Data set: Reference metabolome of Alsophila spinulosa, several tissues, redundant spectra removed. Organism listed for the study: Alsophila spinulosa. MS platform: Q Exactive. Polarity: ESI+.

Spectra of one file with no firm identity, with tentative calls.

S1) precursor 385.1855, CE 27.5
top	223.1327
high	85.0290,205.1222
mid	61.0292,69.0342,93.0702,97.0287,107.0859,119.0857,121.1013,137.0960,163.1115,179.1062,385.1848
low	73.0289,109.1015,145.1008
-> C19H29O8+; most likely C19H28O8 as [M+H]+. No structure assigned. (p = 0.80).
Annotated peaks: 385.1848 = C19H29O8+ precursor; 223.1327 = C13H19O3+ loss of C6H10O5; 205.1222 = C13H17O2+ loss of C6H12O6; 179.1062 = C11H15O2+; 163.1115 = C11H15O+; 145.1008 = C11H13+; 137.0960 = C9H13O+; 121.1013 = C9H13+; 119.0857 = C9H11+; 109.1015 = C8H13+; 107.0859 = C8H11+; 97.0287 = C5H5O2+; 93.0702 = C7H9+; 85.0290 = C4H5O2+; 73.0289 = C3H5O2+; 69.0342 = C4H5O+; 61.0292 = C2H5O2+

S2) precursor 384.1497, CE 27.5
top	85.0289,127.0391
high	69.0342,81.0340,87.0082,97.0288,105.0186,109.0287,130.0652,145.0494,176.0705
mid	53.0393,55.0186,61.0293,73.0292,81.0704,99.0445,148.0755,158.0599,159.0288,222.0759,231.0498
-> Tentative composition C14H26NO11+. (p = 0.88).
Annotated peaks: 222.0759 = C11H12NO4+ loss of C3H14O7; 176.0705 = C10H10NO2+; 159.0288 = C6H7O5+; 158.0599 = C10H8NO+; 145.0494 = C6H9O4+; 127.0391 = C6H7O3+; 109.0287 = C6H5O2+; 105.0186 = C3H5O4+; 99.0445 = C5H7O2+; 97.0288 = C5H5O2+; 87.0082 = C3H3O3+; 85.0289 = C4H5O2+; 81.0704 = C6H9+; 81.0340 = C5H5O+; 73.0292 = C3H5O2+; 69.0342 = C4H5O+; 61.0293 = C2H5O2+; 55.0186 = C3H3O+; 53.0393 = C4H5+

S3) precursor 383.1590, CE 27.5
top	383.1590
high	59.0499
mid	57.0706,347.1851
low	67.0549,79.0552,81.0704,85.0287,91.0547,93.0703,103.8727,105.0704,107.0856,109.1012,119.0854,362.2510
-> Small ions: 119.0854 C9H11+, 109.1012 C8H13+, 107.0856 C8H11+, 105.0704 C8H9+, 93.0703 C7H9+, 91.0547 C7H7+, 85.0287 C4H5O2+, 81.0704 C6H9+.

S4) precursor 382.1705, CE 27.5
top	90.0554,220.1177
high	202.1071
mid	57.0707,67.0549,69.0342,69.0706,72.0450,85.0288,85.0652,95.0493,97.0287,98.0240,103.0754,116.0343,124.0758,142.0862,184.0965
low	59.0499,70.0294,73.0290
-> Tentatively CC(C)(COC1OC(CO)C(O)C(O)C1O)C(O)C(=O)NCCC(=O)O or a related isomer (C15H27NO10, [M+H]+). Likely class: Fatty Acyls. (p = 0.66).
Annotated peaks: 220.1177 = C9H18NO5+ loss of C6H10O5; 202.1071 = C9H16NO4+ loss of C6H12O6; 184.0965 = C9H14NO3+ loss of C6H14O7; 142.0862 = C7H12NO2+; 124.0758 = C7H10NO+; 116.0343 = C4H6NO3+; 103.0754 = C5H11O2+; 98.0240 = C4H4NO2+; 97.0287 = C5H5O2+; 95.0493 = C6H7O+; 90.0554 = C3H8NO2+; 85.0652 = C5H9O+; 85.0288 = C4H5O2+; 73.0290 = C3H5O2+; 72.0450 = C3H6NO+; 70.0294 = C3H4NO+; 69.0706 = C5H9+; 69.0342 = C4H5O+; 67.0549 = C5H7+; 59.0499 = C3H7O+; 57.0707 = C4H9+
Candidates for C15H27NO10 [M+H]+, with the chance of each: CC(C)(COC1OC(CO)C(O)C(O)C1O)C(O)C(=O)NCCC(=O)O (0.22); not listed (0.78)

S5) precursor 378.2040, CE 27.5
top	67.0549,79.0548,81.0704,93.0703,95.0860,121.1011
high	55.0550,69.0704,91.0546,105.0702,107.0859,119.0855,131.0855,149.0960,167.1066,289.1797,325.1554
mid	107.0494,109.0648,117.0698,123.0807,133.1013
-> Small ions: 149.0960 C10H13O+, 133.1013 C10H13+, 131.0855 C10H11+, 123.0807 C8H11O+, 121.1011 C9H13+, 119.0855 C9H11+, 117.0698 C9H9+, 109.0648 C7H9O+, 107.0859 C8H11+, 107.0494 C7H7O+, 105.0702 C8H9+, 95.0860 C7H11+, 93.0703 C7H9+, 91.0546 C7H7+, 81.0704 C6H9+, 79.0548 C6H7+, 69.0704 C5H9+. Commonly read as 91.0546 (benzyl or tropylium), though other structures fit.

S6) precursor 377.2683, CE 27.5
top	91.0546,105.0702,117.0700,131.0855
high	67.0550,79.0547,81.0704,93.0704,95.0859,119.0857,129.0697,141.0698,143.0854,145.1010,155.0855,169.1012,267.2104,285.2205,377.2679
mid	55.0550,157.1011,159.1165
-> Probably MG 20:5, C23H36O4, as [M+H]+. (p = 0.75).
Annotated peaks: 377.2679 = C23H37O4+ precursor; 267.2104 = C20H27+ loss of C3H10O4; 169.1012 = C13H13+; 159.1165 = C12H15+; 157.1011 = C12H13+; 155.0855 = C12H11+; 145.1010 = C11H13+; 143.0854 = C11H11+; 141.0698 = C11H9+; 131.0855 = C10H11+; 129.0697 = C10H9+; 119.0857 = C9H11+; 117.0700 = C9H9+; 105.0702 = C8H9+; 95.0859 = C7H11+; 93.0704 = C7H9+; 91.0546 = C7H7+; 81.0704 = C6H9+; 79.0547 = C6H7+; 67.0550 = C5H7+; 55.0550 = C4H7+

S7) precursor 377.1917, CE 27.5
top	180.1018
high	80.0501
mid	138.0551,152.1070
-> Ranked ion formulas (unconfirmed): C16H29N2O8+ (score 0.84, explains 90%). If right, neutral C16H28N2O8, [M+H]+. Assuming C16H29N2O8+: main product ions: 180.1018 C10H14NO2+, 152.1070 C9H14NO+, 138.0551 C7H8NO2+, 80.0501 C5H6N+.

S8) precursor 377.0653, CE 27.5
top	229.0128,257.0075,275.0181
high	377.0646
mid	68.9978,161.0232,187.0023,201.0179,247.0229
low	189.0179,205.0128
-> Tentative composition C21H13O7+. (p = 0.59).
Annotated peaks: 377.0646 = C21H13O7+ precursor; 275.0181 = C13H7O7+ loss of C8H6; 161.0232 = C9H5O3+; 68.9978 = C3HO2+

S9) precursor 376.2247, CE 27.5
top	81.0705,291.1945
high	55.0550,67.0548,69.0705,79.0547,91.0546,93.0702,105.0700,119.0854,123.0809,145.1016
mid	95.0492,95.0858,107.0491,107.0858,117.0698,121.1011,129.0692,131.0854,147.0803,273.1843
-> Small ions: 145.1016 C11H13+, 131.0854 C10H11+, 123.0809 C8H11O+, 121.1011 C9H13+, 119.0854 C9H11+, 117.0698 C9H9+, 107.0858 C8H11+, 107.0491 C7H7O+, 105.0700 C8H9+, 95.0858 C7H11+, 95.0492 C6H7O+, 93.0702 C7H9+, 91.0546 C7H7+, 81.0705 C6H9+, 79.0547 C6H7+. Commonly read as 91.0546 (benzyl or tropylium), though other structures fit.

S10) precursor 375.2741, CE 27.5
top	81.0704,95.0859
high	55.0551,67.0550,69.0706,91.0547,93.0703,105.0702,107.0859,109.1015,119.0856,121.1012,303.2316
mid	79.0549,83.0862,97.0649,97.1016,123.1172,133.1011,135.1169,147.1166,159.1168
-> C20H39O6+; most likely C20H38O6 as [M+H]+. No structure assigned. (p = 0.82).
Annotated peaks: 303.2316 = C20H31O2+ loss of H8O4; 159.1168 = C12H15+; 147.1166 = C11H15+; 135.1169 = C10H15+; 133.1011 = C10H13+; 123.1172 = C9H15+; 121.1012 = C9H13+; 119.0856 = C9H11+; 109.1015 = C8H13+; 107.0859 = C8H11+; 105.0702 = C8H9+; 97.1016 = C7H13+; 97.0649 = C6H9O+; 95.0859 = C7H11+; 93.0703 = C7H9+; 91.0547 = C7H7+; 83.0862 = C6H11+; 81.0704 = C6H9+; 79.0549 = C6H7+; 69.0706 = C5H9+; 67.0550 = C5H7+; 55.0551 = C4H7+

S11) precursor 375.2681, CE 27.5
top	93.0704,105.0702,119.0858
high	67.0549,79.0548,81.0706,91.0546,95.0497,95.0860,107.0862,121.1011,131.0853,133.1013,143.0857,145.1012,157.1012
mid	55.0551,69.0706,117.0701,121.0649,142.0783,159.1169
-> Tentative composition C27H35O+. (p = 0.74).
Annotated peaks: 159.1169 = C12H15+; 157.1012 = C12H13+; 145.1012 = C11H13+; 143.0857 = C11H11+; 142.0783 = C11H10+•; 133.1013 = C10H13+; 131.0853 = C10H11+; 121.1011 = C9H13+; 121.0649 = C8H9O+; 119.0858 = C9H11+; 117.0701 = C9H9+; 107.0862 = C8H11+; 105.0702 = C8H9+; 95.0860 = C7H11+; 95.0497 = C6H7O+; 93.0704 = C7H9+; 91.0546 = C7H7+; 81.0706 = C6H9+; 79.0548 = C6H7+; 69.0706 = C5H9+; 67.0549 = C5H7+; 55.0551 = C4H7+
Candidates, with the chance of each: 3-hydroxy-10'-apo-alpha-carotenal, CC(C=CC=O)=CC=CC=C(C)C=CC=C(C)C=CC1C(C)=CC(O)CC1(C)C as [M+H-H2O]+ (0.13); CC(C=CC=O)=CC=CC=C(C)C=CC=C(C)C=CC1C(C)=CC=CC1(C)C as [M+H]+ (in silico) (0.09); not listed (0.78)

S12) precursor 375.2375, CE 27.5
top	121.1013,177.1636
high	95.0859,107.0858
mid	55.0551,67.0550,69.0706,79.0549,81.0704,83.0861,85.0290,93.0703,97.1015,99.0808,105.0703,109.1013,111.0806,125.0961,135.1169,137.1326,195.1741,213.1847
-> Tentatively Tsangane L 3-glucoside, CC1=C(CCC(C)O)C(C)(C)CC(OC2OC(CO)C(O)C(O)C2O)C1 or a related isomer (C19H34O7, [M+H]+). Likely class: Prenol lipids. (p = 0.62).
Annotated peaks: 213.1847 = C13H25O2+ loss of C6H10O5; 195.1741 = C13H23O+ loss of C6H12O6; 177.1636 = C13H21+ loss of C6H14O7; 137.1326 = C10H17+; 135.1169 = C10H15+; 125.0961 = C8H13O+; 121.1013 = C9H13+; 111.0806 = C7H11O+; 109.1013 = C8H13+; 107.0858 = C8H11+; 105.0703 = C8H9+; 99.0808 = C6H11O+; 97.1015 = C7H13+; 95.0859 = C7H11+; 93.0703 = C7H9+; 85.0290 = C4H5O2+; 83.0861 = C6H11+; 81.0704 = C6H9+; 79.0549 = C6H7+; 69.0706 = C5H9+; 67.0550 = C5H7+; 55.0551 = C4H7+
Candidates for C19H34O7 [M+H]+, with the chance of each: Tsangane L 3-glucoside, CC1=C(CCC(C)O)C(C)(C)CC(OC2OC(CO)C(O)C(O)C2O)C1 (0.32); CC1=C(CCC(C)OC2OC(CO)C(O)C(O)C2O)C(C)(C)CC(O)C1 (0.12); not listed (0.56)

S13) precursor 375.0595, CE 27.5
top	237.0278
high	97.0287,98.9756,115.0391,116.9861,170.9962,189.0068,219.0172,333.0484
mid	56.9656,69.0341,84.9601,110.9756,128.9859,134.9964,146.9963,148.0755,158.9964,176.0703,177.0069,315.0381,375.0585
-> Reads as calcium adduct ion (CaC13H19O10+). (p = 0.63)

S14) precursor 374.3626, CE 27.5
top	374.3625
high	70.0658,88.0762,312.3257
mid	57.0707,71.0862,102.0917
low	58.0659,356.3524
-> Tentatively 2-[hexadecyl-[2-(2-hydroxyethoxy)ethyl]amino]ethanol, CCCCCCCCCCCCCCCCN(CCO)CCOCCO or a related isomer (C22H47NO3, [M+H]+). (p = 0.61).
Annotated peaks: 374.3625 = C22H48NO3+ precursor; 356.3524 = C22H46NO2+ loss of H2O; 312.3257 = C20H42NO+ loss of C2H6O2; 102.0917 = C5H12NO+; 88.0762 = C4H10NO+; 71.0862 = C5H11+; 70.0658 = C4H8N+; 58.0659 = C3H8N+; 57.0707 = C4H9+
Candidates for C22H47NO3 [M+H]+, with the chance of each: 2-[hexadecyl-[2-(2-hydroxyethoxy)ethyl]amino]ethanol, CCCCCCCCCCCCCCCCN(CCO)CCOCCO (0.61); not listed (0.39)

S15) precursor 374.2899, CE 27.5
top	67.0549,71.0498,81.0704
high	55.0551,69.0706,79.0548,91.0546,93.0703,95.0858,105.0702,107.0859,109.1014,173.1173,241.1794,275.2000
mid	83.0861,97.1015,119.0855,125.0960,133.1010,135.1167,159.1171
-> C20H40NO5+; most likely C20H36O5 as [M+NH4]+. No structure assigned. (p = 0.85).
Annotated peaks: 275.2000 = C18H27O2+ loss of C2H13NO3; 241.1794 = C14H25O3+ loss of C6H15NO2; 173.1173 = C9H17O3+; 159.1171 = C12H15+; 135.1167 = C10H15+; 133.1010 = C10H13+; 125.0960 = C8H13O+; 119.0855 = C9H11+; 109.1014 = C8H13+; 107.0859 = C8H11+; 105.0702 = C8H9+; 97.1015 = C7H13+; 95.0858 = C7H11+; 93.0703 = C7H9+; 91.0546 = C7H7+; 83.0861 = C6H11+; 81.0704 = C6H9+; 79.0548 = C6H7+; 71.0498 = C4H7O+; 69.0706 = C5H9+; 67.0549 = C5H7+; 55.0551 = C4H7+

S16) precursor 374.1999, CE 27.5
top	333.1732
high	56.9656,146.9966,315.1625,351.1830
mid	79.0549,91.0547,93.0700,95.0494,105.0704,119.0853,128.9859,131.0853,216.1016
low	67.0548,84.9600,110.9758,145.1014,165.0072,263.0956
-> Small ions: 131.0853 C10H11+, 119.0853 C9H11+, 105.0704 C8H9+, 95.0494 C6H7O+, 93.0700 C7H9+, 91.0547 C7H7+.

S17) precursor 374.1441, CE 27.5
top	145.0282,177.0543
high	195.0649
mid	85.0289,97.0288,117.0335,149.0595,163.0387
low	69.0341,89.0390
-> Tentatively COc1cc(C=CC(=O)O)ccc1OC1OC(CO)C(O)C(O)C1O or a related isomer (C16H20O9, [M+NH4]+). Likely class: Organooxygen compounds. (p = 0.61).
Annotated peaks: 195.0649 = C10H11O4+ loss of C6H13NO5; 177.0543 = C10H9O3+ loss of C6H15NO6; 163.0387 = C9H7O3+; 149.0595 = C9H9O2+; 145.0282 = C9H5O2+; 117.0335 = C8H5O+; 97.0288 = C5H5O2+; 89.0390 = C7H5+; 85.0289 = C4H5O2+; 69.0341 = C4H5O+
Candidates for C16H20O9 [M+NH4]+, with the chance of each: COc1cc(C=CC(=O)O)ccc1OC1OC(CO)C(O)C(O)C1O (0.61); Feruloyl Hexoside, COc1cc(C=CC(=O)OC2OC(CO)C(O)C(O)C2O)ccc1O (0.12); not listed (0.27)

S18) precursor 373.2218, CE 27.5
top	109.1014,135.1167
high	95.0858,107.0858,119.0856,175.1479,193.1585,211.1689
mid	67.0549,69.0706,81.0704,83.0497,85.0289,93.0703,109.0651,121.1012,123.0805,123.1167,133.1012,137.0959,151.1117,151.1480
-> C19H33O7+; most likely C19H32O7 as [M+H]+. No structure assigned. Likely class: Fatty Acyls. (p = 0.97).
Annotated peaks: 211.1689 = C13H23O2+ loss of C6H10O5; 193.1585 = C13H21O+ loss of C6H12O6; 175.1479 = C13H19+ loss of C6H14O7; 151.1480 = C11H19+; 151.1117 = C10H15O+; 137.0959 = C9H13O+; 135.1167 = C10H15+; 133.1012 = C10H13+; 123.1167 = C9H15+; 123.0805 = C8H11O+; 121.1012 = C9H13+; 119.0856 = C9H11+; 109.1014 = C8H13+; 109.0651 = C7H9O+; 107.0858 = C8H11+; 95.0858 = C7H11+; 93.0703 = C7H9+; 85.0289 = C4H5O2+; 83.0497 = C5H7O+; 81.0704 = C6H9+; 69.0706 = C5H9+; 67.0549 = C5H7+
Candidates for C19H32O7 [M+H]+, with the chance of each: CC1=CC(=O)CC(C)(C)C1CCC(C)OC1OC(CO)C(O)C(O)C1O (0.12); not listed (0.88)

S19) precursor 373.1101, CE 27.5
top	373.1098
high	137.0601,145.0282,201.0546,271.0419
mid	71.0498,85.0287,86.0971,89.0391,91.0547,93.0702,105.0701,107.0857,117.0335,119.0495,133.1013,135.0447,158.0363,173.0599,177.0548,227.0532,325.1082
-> Neutral losses: CH4S to 325.1082, C6H10O4 to 227.0532. Small ions: 137.0601 C8H9O2+, 133.1013 C10H13+, 107.0857 C8H11+, 105.0701 C8H9+, 93.0702 C7H9+, 91.0547 C7H7+, 89.0391 C7H5+, 85.0287 C4H5O2+. Commonly read as 91.0547 (benzyl or tropylium), though other structures fit.

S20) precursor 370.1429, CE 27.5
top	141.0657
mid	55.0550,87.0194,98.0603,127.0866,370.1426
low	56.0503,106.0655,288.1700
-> Tentative composition C16H24N3O5S+. (p = 0.51).
Annotated peaks: 370.1426 = C16H24N3O5S+ precursor; 288.1700 = C16H22N3O2+ loss of H2O3S; 141.0657 = C6H9N2O2+; 127.0866 = C6H11N2O+; 106.0655 = C7H8N+; 98.0603 = C5H8NO+; 87.0194 = C2H3N2O2+; 56.0503 = C3H6N+; 55.0550 = C4H7+

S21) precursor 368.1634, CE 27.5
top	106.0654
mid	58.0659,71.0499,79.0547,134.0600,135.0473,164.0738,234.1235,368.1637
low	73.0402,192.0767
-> C17H26N3O4S+; most likely C17H25N3O4S as [M+H]+. No structure assigned. Likely class: Azolidines. (p = 0.74).
Annotated peaks: 368.1637 = C17H26N3O4S+ precursor; 234.1235 = C12H16N3O2+ loss of C5H10O2S; 192.0767 = C9H10N3O2+ loss of C8H16O2S; 164.0738 = C6H14NO2S+; 135.0473 = C5H11O2S+; 134.0600 = C8H8NO+; 106.0654 = C7H8N+; 79.0547 = C6H7+; 73.0402 = C2H5N2O+; 71.0499 = C4H7O+; 58.0659 = C3H8N+

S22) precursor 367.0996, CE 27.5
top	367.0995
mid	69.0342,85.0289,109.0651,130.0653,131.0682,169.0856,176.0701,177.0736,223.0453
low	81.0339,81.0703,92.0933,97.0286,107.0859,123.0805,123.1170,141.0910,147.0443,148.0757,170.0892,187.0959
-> Small ions: 141.0910 C8H13O2+, 130.0653 C9H8N+, 123.1170 C9H15+, 123.0805 C8H11O+, 109.0651 C7H9O+, 107.0859 C8H11+, 97.0286 C5H5O2+, 85.0289 C4H5O2+, 81.0703 C6H9+, 81.0339 C5H5O+. Commonly read as 130.0653 (indole methylene), though other structures fit.
